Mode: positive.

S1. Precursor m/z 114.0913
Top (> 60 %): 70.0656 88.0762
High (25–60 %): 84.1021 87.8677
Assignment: Likely formula C6H11NO ([M+H]+, ion C6H12NO+). It comes off at 25.1 min. CE 35.
Annotated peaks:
70.0656 C4H8N+ loss of C2H4O
88.0762 C4H10NO+ loss of C2H2
Possible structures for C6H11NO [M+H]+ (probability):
2,4,5-trimethyl-2,5-dihydro-1,3-oxazole, CC1=NC(C)OC1C, p=0.26
not listed, p=0.74

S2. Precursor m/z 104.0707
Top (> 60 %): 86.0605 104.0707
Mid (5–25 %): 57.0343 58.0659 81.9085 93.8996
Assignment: Tentatively 3-aminoisobutanoic acid, CC(CN)C(=O)O (C4H9NO2, [M+H]+). It comes off at 25.2 min. CE 35.
Annotated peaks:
57.0343 C3H5O+ loss of CH5NO
58.0659 C3H8N+ loss of CH2O2
86.0605 C4H8NO+ loss of H2O
104.0707 C4H10NO2+ precursor
Possible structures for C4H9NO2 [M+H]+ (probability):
3-aminoisobutanoic acid, CC(CN)C(=O)O, p=0.62
not listed, p=0.38

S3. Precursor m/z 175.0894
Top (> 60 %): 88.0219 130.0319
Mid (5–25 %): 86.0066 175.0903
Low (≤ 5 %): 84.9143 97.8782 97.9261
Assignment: Tentatively N,N-dimethylmorpholine-4-carbothioamide, CN(C)C(=S)N1CCOCC1 (C7H14N2OS, [M+H]+). It comes off at 25.2 min. CE 35.
Annotated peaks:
86.0066 C3H4NS+ loss of C4H11NO
88.0219 C3H6NS+ loss of C4H9NO
130.0319 C5H8NOS+ loss of C2H7N
175.0903 C7H15N2OS+ precursor
Possible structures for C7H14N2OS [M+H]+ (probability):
N,N-dimethylmorpholine-4-carbothioamide, CN(C)C(=S)N1CCOCC1, p=0.59
not listed, p=0.41

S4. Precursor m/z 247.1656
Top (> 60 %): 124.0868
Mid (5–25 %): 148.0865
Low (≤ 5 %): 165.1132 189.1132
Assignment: Ion formula probably C12H19N6+. It comes off at 25.2 min. CE 35.
Annotated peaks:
124.0868 C6H10N3+
148.0865 C8H10N3+ loss of C4H9N3

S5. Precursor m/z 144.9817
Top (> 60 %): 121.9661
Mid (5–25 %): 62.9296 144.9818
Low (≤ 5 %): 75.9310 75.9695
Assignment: Reads as inorganic or metal-containing ion. It comes off at 25.2 min. CE 35.

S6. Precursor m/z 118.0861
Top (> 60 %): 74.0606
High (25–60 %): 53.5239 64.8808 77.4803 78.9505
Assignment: Composition C5H12NO2+; not identified further. This scan alone may not settle the call. Some main peaks are unassigned, so the spectrum may be mixed. It comes off at 25.2 min. CE 35.

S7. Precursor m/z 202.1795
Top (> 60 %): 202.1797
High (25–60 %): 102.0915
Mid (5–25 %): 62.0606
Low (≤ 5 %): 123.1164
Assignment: [M+H]+ of C11H23NO2, probably 4-Hydroxy-1-(2-hydroxyethyl)-2,2,6,6-tetramethylpiperidine, CC1(C)CC(O)CC(C)(C)N1CCO. Likely class: Piperidines. It comes off at 25.3 min. CE 35.
Annotated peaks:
62.0606 C2H8NO+
102.0915 C5H12NO+
123.1164 C9H15+ loss of C2H9NO2
202.1797 C11H24NO2+ precursor
Possible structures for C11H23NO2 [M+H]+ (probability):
4-Hydroxy-1-(2-hydroxyethyl)-2,2,6,6-tetramethylpiperidine, CC1(C)CC(O)CC(C)(C)N1CCO, p=0.78
1-(2-hydroxyethyl)-2,2,5,6-tetramethylpiperidin-4-ol, CC1C(O)CC(C)(C)N(CCO)C1C, p=0.04
1-(2-hydroxyethyl)-2,2,5,5-tetramethylpiperidin-4-ol, CC1(C)CN(CCO)C(C)(C)CC1O, p=0.04
not listed, p=0.14

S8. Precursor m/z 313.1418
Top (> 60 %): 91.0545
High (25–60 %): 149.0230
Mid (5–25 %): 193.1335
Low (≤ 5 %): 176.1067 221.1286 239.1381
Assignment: [M+H]+ of C19H20O4; probably Benzyl butyl phthalate, CCCCOC(=O)c1ccccc1C(=O)OCc1ccccc1 or a near isomer. Likely class: Benzene and substituted derivatives. It comes off at 25.4 min. CE 35.
Annotated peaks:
91.0545 C7H7+
149.0230 C8H5O3+
Possible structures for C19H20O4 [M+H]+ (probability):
Benzyl butyl phthalate, CCCCOC(=O)c1ccccc1C(=O)OCc1ccccc1, p=0.86
not listed, p=0.14

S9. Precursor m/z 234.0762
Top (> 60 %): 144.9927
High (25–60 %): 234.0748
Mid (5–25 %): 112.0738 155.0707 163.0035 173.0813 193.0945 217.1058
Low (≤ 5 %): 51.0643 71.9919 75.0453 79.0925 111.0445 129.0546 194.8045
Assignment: Tentatively C[N+](C)(CCO)CCCS(=O)(=O)[O-] (C7H17NO4S, [M+Na]+). Likely class: Organic sulfonic acids and derivatives. It comes off at 25.4 min. CE 35.
Annotated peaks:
111.0445 C6H7O2+
112.0738 C4H11NNaO+
129.0546 C6H9O3+
144.9927 C3H6NaO3S+ loss of C4H11NO
163.0035 C3H8NaO4S+ loss of C4H9N
234.0748 C7H17NNaO4S+ precursor
Possible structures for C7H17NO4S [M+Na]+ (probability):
C[N+](C)(CCO)CCCS(=O)(=O)[O-], p=0.58
not listed, p=0.42

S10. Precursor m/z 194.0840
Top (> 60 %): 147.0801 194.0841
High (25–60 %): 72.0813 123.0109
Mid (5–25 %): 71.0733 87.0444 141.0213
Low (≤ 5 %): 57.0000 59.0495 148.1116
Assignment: Likely formula C7H17NO4S ([M+H-H2O]+, ion C7H16NO3S+). This scan alone may not settle the call. It comes off at 25.4 min. CE 35.
Annotated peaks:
59.0495 C3H7O+
72.0813 C4H10N+
87.0444 C4H7O2+
123.0109 C3H7O3S+ loss of C4H9N
194.0841 C7H16NO3S+ precursor
Possible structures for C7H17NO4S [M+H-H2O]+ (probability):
3-[2-hydroxypropyl(methyl)amino]propane-1-sulfonic acid, CC(O)CN(C)CCCS(=O)(=O)O, p=0.32
not listed, p=0.68

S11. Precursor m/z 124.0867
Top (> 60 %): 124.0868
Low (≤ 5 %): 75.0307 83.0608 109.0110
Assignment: Ion formula probably C6H10N3+. May be an in-source fragment. It comes off at 25.4 min. CE 35.

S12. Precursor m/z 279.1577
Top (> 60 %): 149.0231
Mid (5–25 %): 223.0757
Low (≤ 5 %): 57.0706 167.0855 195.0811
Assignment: Tentatively Dibutyl phthalate, CCCCOC(=O)c1ccccc1C(=O)OCCCC or a related isomer (C16H22O4, [M+H]+). It comes off at 25.5 min. CE 35.
Annotated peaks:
149.0231 C8H5O3+
195.0811 C14H11O+ loss of C2H12O3
Possible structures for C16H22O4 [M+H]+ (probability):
Dibutyl phthalate, CCCCOC(=O)c1ccccc1C(=O)OCCCC, p=0.53
Diisobutyl phthalate, CC(C)COC(=O)c1ccccc1C(=O)OCC(C)C, p=0.09
not listed, p=0.38

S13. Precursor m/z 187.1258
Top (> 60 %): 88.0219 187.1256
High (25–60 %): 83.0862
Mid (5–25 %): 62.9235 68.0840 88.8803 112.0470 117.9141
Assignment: [M+H]+ of C9H18N2S, probably 3-cyclohexyl-1,1-dimethylthiourea, CN(C)C(=S)NC1CCCCC1. This scan alone may not settle the call. It comes off at 25.5 min. CE 35.
Annotated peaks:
83.0862 C6H11+
88.0219 C3H6NS+ loss of C6H13N
187.1256 C9H19N2S+ precursor
Possible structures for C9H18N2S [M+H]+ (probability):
3-cyclohexyl-1,1-dimethylthiourea, CN(C)C(=S)NC1CCCCC1, p=0.73
not listed, p=0.27

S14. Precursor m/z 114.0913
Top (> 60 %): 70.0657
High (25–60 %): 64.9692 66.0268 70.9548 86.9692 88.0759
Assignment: Likely formula C6H11NO ([M+H]+, ion C6H12NO+). This scan alone may not settle the call. It comes off at 25.5 min. CE 35.
Annotated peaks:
70.0657 C4H8N+ loss of C2H4O
88.0759 C4H10NO+ loss of C2H2
Possible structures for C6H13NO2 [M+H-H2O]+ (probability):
4-(2-Hydroxyethyl)morpholine, OCCN1CCOCC1, p=0.13
not listed, p=0.87

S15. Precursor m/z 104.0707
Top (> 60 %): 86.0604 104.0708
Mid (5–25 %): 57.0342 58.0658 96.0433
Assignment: Tentatively 3-aminoisobutanoic acid, CC(CN)C(=O)O (C4H9NO2, [M+H]+). It comes off at 25.6 min. CE 35.
Annotated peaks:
57.0342 C3H5O+ loss of CH5NO
58.0658 C3H8N+ loss of CH2O2
86.0604 C4H8NO+ loss of H2O
104.0708 C4H10NO2+ precursor
Possible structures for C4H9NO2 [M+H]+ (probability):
3-aminoisobutanoic acid, CC(CN)C(=O)O, p=0.62
not listed, p=0.38

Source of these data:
Source: Mus musculus
MS platform: Thermo Q Exactive Orbitrap
Material: maternal serum
Health: diabetic pregnancy (hyperglycemic)
Treatment: 13C-glucose infusion of dam for 3 hours
Time: embryonic day 10
Genotype: Akita diabetic dam
Data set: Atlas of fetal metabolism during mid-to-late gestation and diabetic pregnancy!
